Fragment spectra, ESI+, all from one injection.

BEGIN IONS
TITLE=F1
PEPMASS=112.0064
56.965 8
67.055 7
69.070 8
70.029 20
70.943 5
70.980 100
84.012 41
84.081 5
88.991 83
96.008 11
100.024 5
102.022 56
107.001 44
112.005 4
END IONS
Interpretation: Reads as calcium adduct ion (CaC3H6NO+). Confidence 0.65. Retention 4.3 min. Collision energy 40.

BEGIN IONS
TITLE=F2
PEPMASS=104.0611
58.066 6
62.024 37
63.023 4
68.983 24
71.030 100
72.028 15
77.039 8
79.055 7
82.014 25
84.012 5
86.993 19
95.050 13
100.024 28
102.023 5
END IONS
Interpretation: No confident formula. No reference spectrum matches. The spectrum may be mixed. Retention 3.6 min. Collision energy 40.

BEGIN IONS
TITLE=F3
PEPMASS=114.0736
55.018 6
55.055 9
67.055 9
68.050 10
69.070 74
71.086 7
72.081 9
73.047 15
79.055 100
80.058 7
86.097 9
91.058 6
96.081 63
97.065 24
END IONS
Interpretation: No confident formula. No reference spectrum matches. The spectrum may be mixed. Retention 3.0 min. Collision energy 40.

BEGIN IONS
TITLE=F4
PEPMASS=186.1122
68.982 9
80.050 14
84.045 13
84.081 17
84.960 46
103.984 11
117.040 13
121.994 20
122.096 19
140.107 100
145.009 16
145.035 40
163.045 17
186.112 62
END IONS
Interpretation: Likely formula C9H15NO3 ([M+H]+, ion C9H16NO3+). Confidence 0.80. Retention 4.3 min. Collision energy 40.
Peak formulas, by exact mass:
  186.112 = C9H16NO3+ (precursor)
  140.107 = C8H14NO+ (CH2O2 lost)
  122.096 = C8H12N+ (CH2O2 + H2O lost)
  84.081 = C5H10N+
  84.045 = C4H6NO+
  80.050 = C5H6N+

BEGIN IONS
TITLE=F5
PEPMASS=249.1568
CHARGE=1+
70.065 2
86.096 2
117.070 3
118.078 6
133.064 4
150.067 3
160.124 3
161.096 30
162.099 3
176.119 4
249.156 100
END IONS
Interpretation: By mass alone: 86.096 C5H12N+, 70.065 C4H8N+. No confident formula. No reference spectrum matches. Retention 2.6 min. Collision energy 40.

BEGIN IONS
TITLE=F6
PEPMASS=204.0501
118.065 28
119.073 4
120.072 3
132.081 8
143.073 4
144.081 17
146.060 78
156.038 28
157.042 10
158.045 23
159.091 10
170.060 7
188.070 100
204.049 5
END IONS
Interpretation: Precursor loses CH2O2 to 158.045. By mass alone: 158.045 C6H8NO4+. No confident formula. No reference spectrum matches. Retention 2.7 min. Collision energy 40.

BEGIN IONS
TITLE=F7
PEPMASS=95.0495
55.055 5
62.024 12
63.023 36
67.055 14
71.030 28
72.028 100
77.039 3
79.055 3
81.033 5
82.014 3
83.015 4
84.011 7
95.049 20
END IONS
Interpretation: Precursor loses CH4O to 63.023. By mass alone: 67.055 C5H7+, 63.023 C5H3+. No confident formula. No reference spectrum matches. The spectrum may be mixed. Retention 3.1 min. Collision energy 40.

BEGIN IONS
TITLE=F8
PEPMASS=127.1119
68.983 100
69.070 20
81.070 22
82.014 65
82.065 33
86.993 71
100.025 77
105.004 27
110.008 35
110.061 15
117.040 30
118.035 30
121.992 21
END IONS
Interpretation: Precursor loses C2H6O to 81.070. By mass alone: 82.065 C5H8N+, 81.070 C6H9+, 69.070 C5H9+. No confident formula. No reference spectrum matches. Retention 3.0 min. Collision energy 40.

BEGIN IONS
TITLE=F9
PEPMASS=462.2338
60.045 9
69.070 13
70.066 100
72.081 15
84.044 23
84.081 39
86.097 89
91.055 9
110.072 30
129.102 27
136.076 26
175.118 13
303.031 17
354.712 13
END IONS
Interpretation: Best ion formula, uncertain: C22H32N5O6+. The call may need more than this one scan. Confidence 0.81. The spectrum may be mixed. Retention 3.0 min. Collision energy 40.
Peak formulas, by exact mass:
  175.118 = C6H15N4O2+
  136.076 = C8H10NO+
  129.102 = C6H13N2O+
  110.072 = C5H8N3+
  91.055 = C7H7+
  86.097 = C5H12N+
  84.081 = C5H10N+
  84.044 = C4H6NO+
  72.081 = C4H10N+
  70.066 = C4H8N+
  69.070 = C5H9+
  60.045 = C2H6NO+

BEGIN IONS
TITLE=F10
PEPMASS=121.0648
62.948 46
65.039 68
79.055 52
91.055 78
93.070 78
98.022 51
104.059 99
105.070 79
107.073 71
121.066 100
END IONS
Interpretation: The ion is C8H9O+. The spectrum may be mixed. Retention 3.8 min. Collision energy 40.

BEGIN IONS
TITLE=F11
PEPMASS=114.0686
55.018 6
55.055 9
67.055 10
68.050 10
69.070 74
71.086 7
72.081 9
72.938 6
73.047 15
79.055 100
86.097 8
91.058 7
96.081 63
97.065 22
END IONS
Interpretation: By mass alone: 97.065 C6H9O+, 69.070 C5H9+, 68.050 C4H6N+, 67.055 C5H7+, 55.055 C4H7+, 55.018 C3H3O+. No confident formula. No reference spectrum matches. The spectrum may be mixed. Retention 3.0 min. Collision energy 40.

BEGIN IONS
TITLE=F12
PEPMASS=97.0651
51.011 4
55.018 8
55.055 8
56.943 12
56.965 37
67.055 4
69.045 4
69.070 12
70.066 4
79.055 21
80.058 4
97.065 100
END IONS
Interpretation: Precursor loses H2O to 79.055, CO to 69.070, C2H2O to 55.055, C3H6 to 55.018. By mass alone: 79.055 C6H7+, 69.070 C5H9+, 69.045 C3H5N2+, 67.055 C5H7+, 55.055 C4H7+, 55.018 C3H3O+. No confident formula. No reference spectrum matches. Retention 3.9 min. Collision energy 40.

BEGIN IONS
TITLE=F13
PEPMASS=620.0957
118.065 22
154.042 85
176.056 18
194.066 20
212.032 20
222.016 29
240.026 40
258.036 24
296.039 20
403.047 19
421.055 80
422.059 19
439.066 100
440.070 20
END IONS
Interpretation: By mass alone: 118.065 C8H8N+. No confident formula. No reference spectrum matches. Retention 2.7 min. Collision energy 40.

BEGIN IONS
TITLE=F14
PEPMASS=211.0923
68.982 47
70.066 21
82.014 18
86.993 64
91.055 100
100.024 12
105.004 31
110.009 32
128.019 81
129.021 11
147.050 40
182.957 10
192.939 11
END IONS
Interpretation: By mass alone: 70.066 C4H8N+. Commonly read as 70.066 (proline immonium), though other structures fit. No confident formula. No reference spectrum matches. Retention 4.0 min. Collision energy 40.

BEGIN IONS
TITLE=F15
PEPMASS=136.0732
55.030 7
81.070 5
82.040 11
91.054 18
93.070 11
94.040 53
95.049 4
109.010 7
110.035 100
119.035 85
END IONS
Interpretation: By mass alone: 94.040 C4H4N3+, 82.040 C3H4N3+, 81.070 C6H9+. No confident formula. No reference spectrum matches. The spectrum may be mixed. Retention 2.6 min. Collision energy 40.

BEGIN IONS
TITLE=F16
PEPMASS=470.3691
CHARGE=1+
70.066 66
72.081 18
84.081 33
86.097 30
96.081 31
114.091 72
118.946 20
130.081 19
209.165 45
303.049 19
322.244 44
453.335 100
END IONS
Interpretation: Best ion formula, uncertain: C24H48N5O4+. Confidence 0.54. Retention 4.1 min. Collision energy 40.
Structure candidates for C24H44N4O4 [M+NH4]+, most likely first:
  O=C1CCCCCNC(=O)CCCCCNC(=O)CCCCCNC(=O)CCCCCN1, p=0.33
  not listed, p=0.67
Peak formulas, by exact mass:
  209.165 = C12H21N2O+
  114.091 = C6H12NO+
  96.081 = C6H10N+
  86.097 = C5H12N+
  84.081 = C5H10N+
  72.081 = C4H10N+
  70.066 = C4H8N+

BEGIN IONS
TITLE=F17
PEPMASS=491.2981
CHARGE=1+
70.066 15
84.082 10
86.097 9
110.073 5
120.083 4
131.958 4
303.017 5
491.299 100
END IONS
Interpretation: [M+K]+ of C24H44N4O4; best candidate, uncertain: O=C1CCCCCNC(=O)CCCCCNC(=O)CCCCCNC(=O)CCCCCN1. Another ion of the same compound would help confirm this. Confidence 0.68. Retention 4.1 min. Collision energy 40.
Peak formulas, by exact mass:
  491.299 = C24H44KN4O4+ (precursor)
  86.097 = C5H12N+
  84.082 = C5H10N+
  70.066 = C4H8N+

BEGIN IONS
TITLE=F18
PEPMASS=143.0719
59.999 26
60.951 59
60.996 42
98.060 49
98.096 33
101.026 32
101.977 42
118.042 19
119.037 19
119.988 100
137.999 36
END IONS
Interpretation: Precursor loses C3H6 to 101.026. No confident formula. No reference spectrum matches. The spectrum may be mixed. Retention 3.9 min. Collision energy 40.

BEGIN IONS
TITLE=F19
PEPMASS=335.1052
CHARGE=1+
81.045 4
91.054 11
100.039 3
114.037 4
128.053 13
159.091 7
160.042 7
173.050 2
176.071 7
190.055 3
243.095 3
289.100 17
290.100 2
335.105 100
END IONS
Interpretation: The ion is C16H19N2O4S+. Class: Peptidomimetics. Confidence 1.00. Retention 3.6 min. Collision energy 40.
Peak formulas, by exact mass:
  335.105 = C16H19N2O4S+ (precursor)
  243.095 = C14H15N2S+ (C2H4O4 lost)
  176.071 = C10H10NO2+
  160.042 = C6H10NO2S+
  159.091 = C10H11N2+
  128.053 = C6H10NS+
  114.037 = C5H8NS+
  100.039 = C4H6NO2+
  91.054 = C7H7+
  81.045 = C4H5N2+

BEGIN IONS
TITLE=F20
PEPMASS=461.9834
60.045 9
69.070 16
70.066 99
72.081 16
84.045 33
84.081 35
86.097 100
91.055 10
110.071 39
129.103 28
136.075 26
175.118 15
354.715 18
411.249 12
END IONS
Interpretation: By mass alone: 136.075 C8H10NO+, 110.071 C5H8N3+, 91.055 C7H7+, 86.097 C5H12N+, 84.081 C5H10N+, 84.045 C4H6NO+, 72.081 C4H10N+, 70.066 C4H8N+, 69.070 C5H9+. Commonly read as 136.075 (tyrosine immonium), 110.071 (histidine immonium), 86.097 (leucine or isoleucine immonium), though other structures fit. No confident formula. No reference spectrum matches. The spectrum may be mixed. Retention 3.0 min. Collision energy 40.

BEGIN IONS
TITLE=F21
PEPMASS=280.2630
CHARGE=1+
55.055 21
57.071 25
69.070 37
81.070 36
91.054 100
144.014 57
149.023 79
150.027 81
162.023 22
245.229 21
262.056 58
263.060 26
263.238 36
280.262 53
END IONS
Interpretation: Best ion formula, uncertain: C18H34NO+. Retention 3.4 min. Collision energy 40.

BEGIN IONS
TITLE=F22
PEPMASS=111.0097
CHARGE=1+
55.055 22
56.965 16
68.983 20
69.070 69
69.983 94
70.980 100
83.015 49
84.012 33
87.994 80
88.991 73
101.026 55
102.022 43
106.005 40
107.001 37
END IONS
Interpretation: Precursor loses CO to 83.015. No confident formula. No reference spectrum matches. The spectrum may be mixed. Retention 2.6 min. Collision energy 40.

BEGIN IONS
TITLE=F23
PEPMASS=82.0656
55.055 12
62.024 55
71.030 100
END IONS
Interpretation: By mass alone: 55.055 C4H7+. No confident formula. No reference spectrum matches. The spectrum may be mixed. Retention 3.5 min. Collision energy 40.

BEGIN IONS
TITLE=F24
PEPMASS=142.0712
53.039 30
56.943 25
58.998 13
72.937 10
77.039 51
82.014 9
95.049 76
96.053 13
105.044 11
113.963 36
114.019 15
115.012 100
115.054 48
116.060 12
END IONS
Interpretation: Likely inorganic or metal-containing ion. A better scan would help confirm this. Confidence 0.78. The spectrum may be mixed. Retention 2.7 min. Collision energy 40.

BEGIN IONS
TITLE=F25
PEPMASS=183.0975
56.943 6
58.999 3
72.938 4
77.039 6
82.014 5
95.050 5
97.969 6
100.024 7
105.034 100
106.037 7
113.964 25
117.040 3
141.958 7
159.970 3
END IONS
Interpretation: No confident formula. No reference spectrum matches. The spectrum may be mixed. Retention 3.9 min. Collision energy 40.

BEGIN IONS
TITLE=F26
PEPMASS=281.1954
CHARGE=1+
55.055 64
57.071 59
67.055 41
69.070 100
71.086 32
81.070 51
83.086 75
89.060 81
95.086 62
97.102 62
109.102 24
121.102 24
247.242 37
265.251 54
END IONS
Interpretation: Best ion formula, uncertain: C13H29O6+. Confidence 0.65. Retention 4.0 min. Collision energy 40.
Peak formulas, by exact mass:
  121.102 = C9H13+
  109.102 = C8H13+
  97.102 = C7H13+
  95.086 = C7H11+
  89.060 = C4H9O2+
  83.086 = C6H11+
  81.070 = C6H9+
  71.086 = C5H11+
  69.070 = C5H9+
  67.055 = C5H7+
  57.071 = C4H9+
  55.055 = C4H7+

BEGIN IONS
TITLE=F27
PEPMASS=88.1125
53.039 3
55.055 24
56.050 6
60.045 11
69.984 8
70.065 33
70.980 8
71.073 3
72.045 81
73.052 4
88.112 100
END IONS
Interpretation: No confident formula. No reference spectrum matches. The spectrum may be mixed. Retention 4.2 min. Collision energy 40.

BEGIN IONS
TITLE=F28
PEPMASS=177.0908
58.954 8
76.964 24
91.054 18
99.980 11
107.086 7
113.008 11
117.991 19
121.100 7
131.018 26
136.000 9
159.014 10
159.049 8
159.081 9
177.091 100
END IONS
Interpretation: The ion is C11H13O2+. Another ion of the same compound would help confirm this. Retention 2.9 min. Collision energy 40.

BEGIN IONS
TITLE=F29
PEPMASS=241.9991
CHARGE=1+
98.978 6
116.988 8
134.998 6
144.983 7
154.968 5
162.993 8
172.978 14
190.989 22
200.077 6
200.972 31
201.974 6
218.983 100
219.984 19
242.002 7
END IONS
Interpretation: Likely inorganic or metal-containing ion. Confidence 0.80. Retention 4.1 min. Collision energy 40.

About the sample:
Species: Homo sapiens
MS platform: Thermo Orbitrap Exploris 120
Preparation in this study: 10 uL whole blood extracted with 90 uL cold 5:3:2 methanol:acetonitrile:water, vortexed, centrifuged; positive mode dried and resuspended in 0.1% formic acid. C18 reversed phase LC, Orbitrap full MS 65-975 m/z, 120,000 resolution.
Material: whole blood
Method: positive ion mode, C18
This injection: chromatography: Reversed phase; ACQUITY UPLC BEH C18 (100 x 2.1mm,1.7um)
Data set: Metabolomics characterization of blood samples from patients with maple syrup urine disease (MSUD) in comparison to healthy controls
